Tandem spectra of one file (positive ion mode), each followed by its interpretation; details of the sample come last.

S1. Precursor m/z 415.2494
89.059: 100 <C4H9O2+ from *CCOCCO>
90.064: 10
99.043: 6 <C5H7O2+>
105.032: 5 <C7H5O+>
110.067: 6
133.085: 49 <C6H13O3+ from *CCOCCOCCO>
149.061: 7 <C9H9O2+>
177.109: 12
202.106: 18
231.052: 10
239.128: 5
249.064: 6
259.082: 16
277.099: 5
305.090: 7
What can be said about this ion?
[M+H]+ of C18H38O10, probably Nonaethylene glycol, OCCOCCOCCOCCOCCOCCOCCOCCOCCO. Class: Organooxygen compounds. Elutes at 180 s.
Structure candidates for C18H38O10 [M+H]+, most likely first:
- Nonaethylene glycol, OCCOCCOCCOCCOCCOCCOCCOCCOCCO (80%)
- something else (20%)

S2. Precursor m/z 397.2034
70.066: 10 <C4H8N+>
86.096: 22 <C5H12N+>
116.069: 100
117.072: 5
141.065: 10 <C6H9N2O2+>
169.060: 6 <C7H9N2O3+>
229.151: 5
Best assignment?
Likely formula C18H28N4O6 ([M+H]+, ion C18H29N4O6+). Class: Polypeptides. Elutes at 182 s.
Structure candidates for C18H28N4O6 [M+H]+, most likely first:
- CC(C)CC(NC(=O)CNC(=O)C1CCC(=O)N1)C(=O)N1CCCC1C(=O)O (in silico) (14%)
- CCC(C)C(NC(=O)CNC(=O)C1CCC(=O)N1)C(=O)N1CCCC1C(=O)O (in silico) (6%)
- something else (80%)

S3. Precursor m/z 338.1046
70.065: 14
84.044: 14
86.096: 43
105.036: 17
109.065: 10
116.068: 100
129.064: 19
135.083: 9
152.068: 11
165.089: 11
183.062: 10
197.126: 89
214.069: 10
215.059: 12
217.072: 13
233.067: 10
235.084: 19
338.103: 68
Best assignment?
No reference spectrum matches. No confident formula. Small ions: 86.096 C5H12N+, 70.065 C4H8N+. Often a marker: 86.096 (leucine or isoleucine immonium); isomers are possible. Elutes at 185 s.

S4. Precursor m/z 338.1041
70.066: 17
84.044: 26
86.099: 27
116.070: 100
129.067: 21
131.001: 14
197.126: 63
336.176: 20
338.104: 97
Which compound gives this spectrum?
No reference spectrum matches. No confident formula. Small ions: 116.070 C5H10NO2+, 70.066 C4H8N+. Often a marker: 70.066 (proline immonium); isomers are possible. Elutes at 187 s.

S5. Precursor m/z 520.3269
89.059: 82 <C4H9O2+ from *CCOCCO>
90.063: 5
131.070: 6 <C6H11O3+>
133.084: 100 <C6H13O3+ from *CCOCCOCCO>
134.090: 9
177.110: 41
213.121: 8
221.135: 6 <C17H17+>
307.149: 5
337.106: 5
503.301: 16 <C22H47O12+ (loss of NH3)>
What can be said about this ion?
[M+NH4]+ of C22H46O12, probably undecaethylene glycol, OCCOCCOCCOCCOCCOCCOCCOCCOCCOCCOCCO. This scan alone may not settle the call. Elutes at 194 s.
Structure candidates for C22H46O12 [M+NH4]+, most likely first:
- undecaethylene glycol, OCCOCCOCCOCCOCCOCCOCCOCCOCCOCCOCCO (79%)
- CCOC(O)COCCOCCOCCOCCOCCOCCOCCOCCOCCO (5%)
- something else (16%)

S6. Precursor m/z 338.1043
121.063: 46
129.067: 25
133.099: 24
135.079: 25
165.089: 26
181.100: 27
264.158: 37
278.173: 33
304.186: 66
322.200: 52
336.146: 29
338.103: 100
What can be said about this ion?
Tentative composition C18H18NaO5+. The selected precursor is its M+1 isotope peak. Elutes at 195 s.

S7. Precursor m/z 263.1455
79.053: 13 <C6H7+>
81.071: 17 <C6H9+>
83.048: 6 <C5H7O+>
83.084: 39 <C6H11+>
91.055: 4 <C7H7+>
93.070: 7 <C7H9+>
97.101: 83 <C7H13+>
98.105: 4
105.032: 5 <C7H5O+>
107.084: 37 <C8H11+>
121.063: 5 <C8H9O+>
123.082: 4 <C8H11O+>
125.095: 100 <C8H13O+>
126.097: 6
135.080: 15 <C9H11O+>
143.105: 5
153.090: 7 <C9H13O2+>
171.100: 21 <C9H15O3+ (loss of C3H8O3)>
189.109: 44
227.125: 19
245.135: 15
246.139: 5
Annotation?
Likely the lipid MG 9:1;O2 (C12H22O6, [M+H]+). Elutes at 207 s.

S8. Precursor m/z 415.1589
173.056: 4
189.041: 6 <C7H9O6+>
209.046: 5 <C10H9O5+>
227.057: 27 <C10H11O6+>
245.067: 87 <C10H13O7+>
246.071: 10
263.077: 100 <C10H15O8+>
264.080: 12
281.088: 8 <C10H17O9+>
415.160: 9 <C19H27O10+ precursor>
Best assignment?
Tentative composition C19H27O10+. May be an in-source fragment. Elutes at 214 s.

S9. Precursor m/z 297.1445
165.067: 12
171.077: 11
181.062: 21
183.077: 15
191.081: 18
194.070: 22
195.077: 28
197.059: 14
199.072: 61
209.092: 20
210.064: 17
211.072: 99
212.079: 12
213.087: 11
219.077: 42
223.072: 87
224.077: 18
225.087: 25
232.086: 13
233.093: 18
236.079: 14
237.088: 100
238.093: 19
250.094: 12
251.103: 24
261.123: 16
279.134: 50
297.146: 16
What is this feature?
Tentative composition C19H21O3+. This scan alone may not settle the call. Some main peaks are unassigned, so the spectrum may be mixed. Elutes at 227 s.

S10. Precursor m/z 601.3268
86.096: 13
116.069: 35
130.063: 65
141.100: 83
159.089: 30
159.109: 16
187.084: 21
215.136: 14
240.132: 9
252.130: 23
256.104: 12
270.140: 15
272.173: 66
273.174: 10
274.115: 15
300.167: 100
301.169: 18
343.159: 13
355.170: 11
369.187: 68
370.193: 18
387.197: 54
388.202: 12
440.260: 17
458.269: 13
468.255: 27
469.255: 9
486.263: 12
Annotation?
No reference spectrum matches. No confident formula. Small ions: 116.069 C5H10NO2+, 86.096 C5H12N+. Elutes at 231 s.

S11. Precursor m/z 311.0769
92.049: 20 <C6H6N+>
108.043: 35
154.059: 10 <C6H8N3O2+>
155.067: 8
156.009: 39
156.075: 100 <C6H10N3O2+>
157.078: 7
173.056: 7 <C6H9N2O4+>
218.020: 8
230.076: 5
245.100: 12
311.077: 20
Which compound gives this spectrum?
Tentatively Sulfadimethoxine, COc1cc(NS(=O)(=O)c2ccc(N)cc2)nc(OC)n1 or a related isomer (C12H14N4O4S, [M+H]+). This scan alone may not settle the call. Elutes at 232 s.
Structure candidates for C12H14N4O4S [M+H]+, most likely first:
- Sulfadimethoxine, COc1cc(NS(=O)(=O)c2ccc(N)cc2)nc(OC)n1 (24%)
- Sulfadoxine, COc1ncnc(NS(=O)(=O)c2ccc(N)cc2)c1OC (7%)
- sulphamoprine, COc1cc(OC)nc(NS(=O)(=O)c2ccc(N)cc2)n1 (3%)
- something else (66%)

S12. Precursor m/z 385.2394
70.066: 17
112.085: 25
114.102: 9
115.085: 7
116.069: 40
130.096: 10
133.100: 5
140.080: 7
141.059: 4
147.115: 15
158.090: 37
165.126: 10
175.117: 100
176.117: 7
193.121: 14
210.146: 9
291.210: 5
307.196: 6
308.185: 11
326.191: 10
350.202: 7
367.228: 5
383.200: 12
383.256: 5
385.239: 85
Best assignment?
Likely formula C18H32N4O5 ([M+H]+, ion C18H33N4O5+). Elutes at 242 s.

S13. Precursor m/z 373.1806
81.067: 6
85.027: 37 <C4H5O2+>
91.054: 10 <C7H7+>
95.048: 8 <C6H7O+>
97.027: 27 <C5H5O2+>
97.066: 8 <C6H9O+>
105.069: 26 <C8H9+>
119.084: 20 <C9H11+>
121.063: 8
121.099: 9
123.080: 8 <C8H11O+>
123.116: 8 <C9H15+>
127.038: 10 <C6H7O3+>
133.099: 52 <C10H13+>
137.057: 10
141.052: 8
145.048: 14 <C6H9O4+>
147.079: 7 <C10H11O+>
147.115: 100 <C11H15+>
148.114: 8
149.057: 21
150.064: 6
151.110: 7 <C10H15O+>
165.126: 21 <C11H17O+>
175.109: 24
193.120: 67 <C12H17O2+>
194.123: 10
211.132: 8 <C12H19O3+>
Identity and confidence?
Ion formula C18H29O8+; adduct and structure open. This scan alone may not settle the call. Elutes at 242 s.

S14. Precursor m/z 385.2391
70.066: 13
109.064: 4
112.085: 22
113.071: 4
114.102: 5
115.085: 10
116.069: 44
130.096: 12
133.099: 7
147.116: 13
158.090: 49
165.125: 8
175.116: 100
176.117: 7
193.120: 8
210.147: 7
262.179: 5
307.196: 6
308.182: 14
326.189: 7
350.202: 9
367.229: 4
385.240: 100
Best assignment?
Likely formula C18H32N4O5 ([M+H]+, ion C18H33N4O5+). Elutes at 244 s.

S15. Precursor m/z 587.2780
343.160: 100 <C14H23N4O6+>
344.164: 23
464.212: 9 <C27H30NO6+>
465.218: 8
587.278: 20
What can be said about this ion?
Likely formula C33H38N4O6 ([M+H]+, ion C33H39N4O6+). Class: Tetrapyrroles and derivatives. This scan alone may not settle the call. Elutes at 245 s.
Structure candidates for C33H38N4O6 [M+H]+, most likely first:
- C=CC1=C(C)C(Cc2[nH]c(C=C3N=C(CC4NC(=O)C(C)=C4C=C)C(C)=C3CCC(=O)O)c(CCC(=O)O)c2C)NC1=O (in silico) (11%)
- something else (89%)

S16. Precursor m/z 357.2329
84.080: 100 <C5H10N+>
105.032: 16 <C7H5O+>
105.067: 7 <C3H9N2O2+>
119.087: 6 <C9H11+>
129.101: 78 <C6H13N2O+>
130.084: 87 <C6H12NO2+>
131.088: 10
133.099: 11
137.057: 8 <C3H9N2O4+>
137.131: 6 <C10H17+>
141.052: 9 <C2H9N2O5+>
147.114: 66 <C6H15N2O2+>
151.074: 6 <C9H11O2+>
155.079: 6
163.073: 20 <C5H11N2O4+>
165.126: 12 <C11H17O+>
175.107: 5 <C7H15N2O3+>
193.119: 23 <C7H17N2O4+>
210.145: 5
275.213: 6 <C17H27N2O+ (loss of CH6O4)>
276.192: 13
293.217: 7
303.203: 7
321.211: 41
322.214: 12
339.223: 6
355.275: 6
357.233: 25
Which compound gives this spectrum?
Likely formula C18H32N2O5 ([M+H]+, ion C18H33N2O5+). Elutes at 245 s.

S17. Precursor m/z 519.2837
84.080: 25 <C5H10N+>
128.070: 10 <C6H10NO2+>
130.084: 11
147.113: 10 <C6H15N2O2+>
164.105: 32
176.104: 29
192.098: 9
193.123: 10 <C12H17O2+>
194.113: 9
225.121: 18
255.130: 10
357.233: 11
373.242: 8
385.244: 11
389.240: 7
391.253: 30
392.257: 8
403.254: 16
404.258: 8
417.231: 8
435.243: 100
436.247: 32
447.242: 23
465.251: 40
466.257: 15
483.267: 11 <C24H39N2O8+ (loss of 2 H2O)>
501.273: 23
519.282: 10
Which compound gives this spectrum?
Tentative composition C24H43N2O10+. Elutes at 246 s.

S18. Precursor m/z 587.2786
343.160: 100 <C14H23N4O6+>
344.163: 23
464.212: 8 <C27H30NO6+>
465.218: 7
587.278: 18
What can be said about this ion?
Likely formula C33H38N4O6 ([M+H]+, ion C33H39N4O6+). Class: Tetrapyrroles and derivatives. This scan alone may not settle the call. Elutes at 246 s.
Structure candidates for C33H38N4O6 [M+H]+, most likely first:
- C=CC1=C(C)C(Cc2[nH]c(C=C3N=C(CC4NC(=O)C(C)=C4C=C)C(C)=C3CCC(=O)O)c(CCC(=O)O)c2C)NC1=O (in silico) (11%)
- something else (89%)

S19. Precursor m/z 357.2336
84.080: 100 <C5H10N+>
105.070: 5 <C8H9+>
119.084: 4 <C9H11+>
129.100: 62 <C6H13N2O+>
130.084: 65
131.087: 4
133.099: 8
141.053: 6 <C7H9O3+>
147.113: 50 <C6H15N2O2+>
155.079: 6
165.124: 6 <C6H17N2O3+>
175.109: 5 <C7H15N2O3+>
193.119: 13 <C7H17N2O4+>
275.207: 4
276.192: 5
303.201: 6
321.213: 34
322.213: 5
357.232: 16
Best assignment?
Likely formula C18H32N2O5 ([M+H]+, ion C18H33N2O5+). Elutes at 247 s.

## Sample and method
Sample origin: Homo sapiens
Acquired on: maXis
Preparation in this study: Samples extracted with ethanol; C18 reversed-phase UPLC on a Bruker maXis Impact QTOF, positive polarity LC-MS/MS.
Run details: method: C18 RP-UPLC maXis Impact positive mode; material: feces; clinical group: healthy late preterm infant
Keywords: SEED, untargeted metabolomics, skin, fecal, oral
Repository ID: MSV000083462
